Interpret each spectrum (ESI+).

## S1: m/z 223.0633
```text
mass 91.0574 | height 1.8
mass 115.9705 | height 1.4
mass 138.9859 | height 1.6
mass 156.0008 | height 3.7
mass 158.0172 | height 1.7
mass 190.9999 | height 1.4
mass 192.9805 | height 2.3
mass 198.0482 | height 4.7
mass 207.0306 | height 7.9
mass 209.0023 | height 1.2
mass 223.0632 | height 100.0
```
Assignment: Likely siloxane background ion. RT 4.8 min.

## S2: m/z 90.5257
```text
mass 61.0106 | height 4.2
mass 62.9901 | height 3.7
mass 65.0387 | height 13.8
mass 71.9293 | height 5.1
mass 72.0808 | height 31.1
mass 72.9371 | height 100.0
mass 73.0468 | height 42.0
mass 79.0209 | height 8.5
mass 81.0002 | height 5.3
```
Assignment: Not annotated. RT 4.8 min.

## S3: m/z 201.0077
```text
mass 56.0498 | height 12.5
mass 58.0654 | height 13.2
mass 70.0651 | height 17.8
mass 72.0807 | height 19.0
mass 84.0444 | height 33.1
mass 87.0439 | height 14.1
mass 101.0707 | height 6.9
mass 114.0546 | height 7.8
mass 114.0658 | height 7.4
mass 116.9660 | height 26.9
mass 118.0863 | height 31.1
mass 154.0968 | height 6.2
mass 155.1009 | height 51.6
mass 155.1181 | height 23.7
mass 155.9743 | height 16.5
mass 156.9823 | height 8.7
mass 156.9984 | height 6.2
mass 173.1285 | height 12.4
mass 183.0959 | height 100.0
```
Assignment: Likely inorganic or metal-containing ion. This scan alone may not settle the call. RT 4.9 min.

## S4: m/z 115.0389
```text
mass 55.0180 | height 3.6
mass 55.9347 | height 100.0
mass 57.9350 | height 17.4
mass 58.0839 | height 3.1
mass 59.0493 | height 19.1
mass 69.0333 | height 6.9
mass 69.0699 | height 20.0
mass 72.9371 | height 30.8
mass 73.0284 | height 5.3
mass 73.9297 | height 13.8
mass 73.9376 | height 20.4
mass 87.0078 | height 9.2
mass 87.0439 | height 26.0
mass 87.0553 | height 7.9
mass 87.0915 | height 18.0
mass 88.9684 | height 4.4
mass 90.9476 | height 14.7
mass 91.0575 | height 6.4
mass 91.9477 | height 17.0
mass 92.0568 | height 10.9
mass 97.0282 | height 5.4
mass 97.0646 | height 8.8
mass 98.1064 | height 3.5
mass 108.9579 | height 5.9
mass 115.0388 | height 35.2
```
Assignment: Ion formula C5H7O3+; adduct and structure open. This scan alone may not settle the call. Some main peaks are unassigned, so the spectrum may be mixed. RT 4.9 min.

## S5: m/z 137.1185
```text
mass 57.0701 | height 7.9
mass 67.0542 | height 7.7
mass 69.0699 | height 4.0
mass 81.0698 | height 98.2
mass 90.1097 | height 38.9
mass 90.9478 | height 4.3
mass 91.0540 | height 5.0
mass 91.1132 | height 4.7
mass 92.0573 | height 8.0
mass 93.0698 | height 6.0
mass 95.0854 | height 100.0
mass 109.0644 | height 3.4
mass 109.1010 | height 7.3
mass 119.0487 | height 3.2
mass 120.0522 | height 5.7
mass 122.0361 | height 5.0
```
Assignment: Low-mass fragments fit 109.1010 C8H13+, 95.0854 C7H11+, 93.0698 C7H9+, 81.0698 C6H9+, 67.0542 C5H7+. RT 5.0 min.

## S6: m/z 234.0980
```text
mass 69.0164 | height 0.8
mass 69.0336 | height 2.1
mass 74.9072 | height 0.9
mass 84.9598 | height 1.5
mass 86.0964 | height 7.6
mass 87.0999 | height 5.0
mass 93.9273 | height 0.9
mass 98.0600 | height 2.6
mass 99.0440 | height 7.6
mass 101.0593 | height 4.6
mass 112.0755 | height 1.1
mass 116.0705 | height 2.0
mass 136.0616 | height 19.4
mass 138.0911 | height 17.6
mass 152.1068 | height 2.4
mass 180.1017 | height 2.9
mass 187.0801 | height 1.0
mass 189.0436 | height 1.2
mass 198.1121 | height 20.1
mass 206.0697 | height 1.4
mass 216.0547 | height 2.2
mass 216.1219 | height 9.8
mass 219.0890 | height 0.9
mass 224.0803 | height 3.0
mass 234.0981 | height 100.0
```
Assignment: Low-mass fragments fit 138.0911 C8H12NO+, 136.0616 C5H6N5+, 116.0705 C5H10NO2+, 112.0755 C6H10NO+, 101.0593 C5H9O2+, 99.0440 C5H7O2+, 98.0600 C5H8NO+, 86.0964 C5H12N+, 69.0336 C4H5O+. Possible markers: 136.0616 (protonated adenine), 86.0964 (leucine or isoleucine immonium). RT 5.0 min.

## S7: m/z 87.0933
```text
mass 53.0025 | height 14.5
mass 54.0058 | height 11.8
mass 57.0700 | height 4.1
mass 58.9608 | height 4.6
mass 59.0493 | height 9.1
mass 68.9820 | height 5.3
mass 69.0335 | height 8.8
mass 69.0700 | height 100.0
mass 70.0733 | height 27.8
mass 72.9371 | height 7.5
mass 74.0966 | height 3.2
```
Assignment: No confident match or formula. RT 5.0 min.

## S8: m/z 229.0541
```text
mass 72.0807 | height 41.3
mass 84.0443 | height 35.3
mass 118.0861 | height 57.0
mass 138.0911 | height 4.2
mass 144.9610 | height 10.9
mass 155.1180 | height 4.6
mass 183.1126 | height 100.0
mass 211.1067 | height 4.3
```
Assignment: Unknown. RT 5.1 min.

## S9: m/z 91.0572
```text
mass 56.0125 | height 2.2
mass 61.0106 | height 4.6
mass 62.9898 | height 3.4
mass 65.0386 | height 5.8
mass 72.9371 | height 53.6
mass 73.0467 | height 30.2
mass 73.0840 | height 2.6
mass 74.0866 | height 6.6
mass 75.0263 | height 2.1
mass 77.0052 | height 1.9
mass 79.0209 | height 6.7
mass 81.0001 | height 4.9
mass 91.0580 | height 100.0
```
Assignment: Mass differences fit H2O to 73.0467. RT 5.1 min.

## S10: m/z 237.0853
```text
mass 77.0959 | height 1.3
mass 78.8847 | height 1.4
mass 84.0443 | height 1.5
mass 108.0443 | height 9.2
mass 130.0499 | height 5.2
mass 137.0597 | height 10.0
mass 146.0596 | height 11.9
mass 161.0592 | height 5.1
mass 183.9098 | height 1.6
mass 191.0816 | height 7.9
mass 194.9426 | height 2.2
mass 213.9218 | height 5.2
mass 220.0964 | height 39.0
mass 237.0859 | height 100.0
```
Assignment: Low-mass fragments fit 137.0597 C8H9O2+, 130.0499 C5H8NO3+, 108.0443 C6H6NO+. RT 5.1 min.

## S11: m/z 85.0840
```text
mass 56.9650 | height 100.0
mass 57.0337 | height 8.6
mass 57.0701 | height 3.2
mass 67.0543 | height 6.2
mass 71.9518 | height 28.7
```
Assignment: Ion formula C5H10N+; adduct and structure open. What was isolated is the M+1 isotope of that ion. RT 5.1 min.

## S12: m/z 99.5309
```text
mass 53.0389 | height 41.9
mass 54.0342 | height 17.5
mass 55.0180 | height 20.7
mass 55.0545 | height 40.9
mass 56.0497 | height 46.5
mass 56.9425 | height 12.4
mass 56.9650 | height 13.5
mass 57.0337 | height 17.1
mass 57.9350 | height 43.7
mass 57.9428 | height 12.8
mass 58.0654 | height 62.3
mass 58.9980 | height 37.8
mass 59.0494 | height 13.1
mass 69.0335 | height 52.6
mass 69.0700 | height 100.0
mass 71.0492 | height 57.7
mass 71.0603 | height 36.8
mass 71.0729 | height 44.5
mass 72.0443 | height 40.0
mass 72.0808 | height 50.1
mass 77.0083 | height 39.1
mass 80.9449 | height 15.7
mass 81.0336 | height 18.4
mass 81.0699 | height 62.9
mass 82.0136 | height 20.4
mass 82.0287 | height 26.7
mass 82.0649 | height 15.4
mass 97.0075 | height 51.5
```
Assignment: No confident match or formula. RT 5.1 min.

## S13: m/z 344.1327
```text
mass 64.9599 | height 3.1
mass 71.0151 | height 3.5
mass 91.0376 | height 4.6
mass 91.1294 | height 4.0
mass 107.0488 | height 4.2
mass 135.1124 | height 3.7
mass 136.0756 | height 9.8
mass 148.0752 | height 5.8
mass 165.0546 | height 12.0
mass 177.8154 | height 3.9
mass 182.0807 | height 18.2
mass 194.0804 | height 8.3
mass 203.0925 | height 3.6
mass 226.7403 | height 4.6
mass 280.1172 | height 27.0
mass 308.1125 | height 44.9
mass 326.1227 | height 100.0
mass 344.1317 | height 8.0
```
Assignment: [M+H]+ of C15H21NO8; probably N-Fructosyl tyrosine, O=C(O)C(Cc1ccc(O)cc1)NCC1(O)OC(CO)C(O)C1O or a near isomer. RT 5.1 min.
Peaks: 344.1317 = C15H22NO8+ (precursor); 326.1227 = C15H20NO7+ (H2O lost); 308.1125 = C15H18NO6+ (2 H2O lost); 280.1172 = C14H18NO5+ (CH2O2 + H2O lost); 194.0804 = C10H12NO3+; 182.0807 = C9H12NO3+; 165.0546 = C9H9O3+; 148.0752 = C9H10NO+; 136.0756 = C8H10NO+; 107.0488 = C7H7O+
Possible structures for C15H21NO8 [M+H]+ (probability): N-(1-deoxy-fructopyranos-1-yl)-tyrosine betaine, O=C(O)C(Cc1ccc(O)cc1)NCC1(O)OCC(O)C(O)C1O, p=0.15; N-Fructosyl tyrosine, O=C(O)C(Cc1ccc(O)cc1)NCC1(O)OC(CO)C(O)C1O, p=0.11; O=C(O)C(Cc1ccc(O)cc1)NCC(=O)C(O)C(O)C(O)CO, p=0.03; something else, p=0.71

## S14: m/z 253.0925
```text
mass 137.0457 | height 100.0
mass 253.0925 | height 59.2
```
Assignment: Tentatively Deoxyinosine, O=c1[nH]cnc2c1ncn2C1CC(O)C(CO)O1 or a related isomer (C10H12N4O4, [M+H]+). RT 5.2 min.
Peaks: 253.0925 = C10H13N4O4+ (precursor); 137.0457 = C5H5N4O+
Possible structures for C10H12N4O4 [M+H]+ (probability): Deoxyinosine, O=c1[nH]cnc2c1ncn2C1CC(O)C(CO)O1, p=0.18; O=c1[nH]cnc2c1ncn2C1COC(CO)C1O, p=0.03; something else, p=0.79

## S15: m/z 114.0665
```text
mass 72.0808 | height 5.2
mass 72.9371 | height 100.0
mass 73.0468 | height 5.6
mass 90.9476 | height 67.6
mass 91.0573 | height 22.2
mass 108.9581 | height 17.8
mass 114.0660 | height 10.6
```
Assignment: Ion formula probably C4H8N3O+. May be an in-source fragment. Some main peaks are unassigned, so the spectrum may be mixed. RT 5.2 min.

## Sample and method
Sample origin: Homo sapiens
Material: stool
Method: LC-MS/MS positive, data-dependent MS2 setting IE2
Treatment: vegan diet
Extract: lyophilized
Title: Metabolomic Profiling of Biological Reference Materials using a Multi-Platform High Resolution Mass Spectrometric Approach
